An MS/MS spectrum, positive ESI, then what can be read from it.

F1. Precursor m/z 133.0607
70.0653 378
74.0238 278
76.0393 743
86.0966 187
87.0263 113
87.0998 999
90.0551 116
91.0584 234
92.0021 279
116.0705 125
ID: C4H9N2O3+; most likely C4H8N2O3 as [M+H]+. No structure assigned. Some main peaks are unassigned, so the spectrum may be mixed. The spectrum may be mixed. Eluted at 782 s. CE 53.

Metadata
Source: Mus musculus
Instrument: Thermo Q Exactive Orbitrap
Dose: 3 µg per mouse
Material: duodenum intestinal content
Treatment: intracerebroventricular leptin
Time: 4 h after injection
Sample metadata: treatment group: Leptin; chromatography: HILIC; Merck SeQuant ZIC-HILIC (150 x 2.1 mm, 5 µm)
Title: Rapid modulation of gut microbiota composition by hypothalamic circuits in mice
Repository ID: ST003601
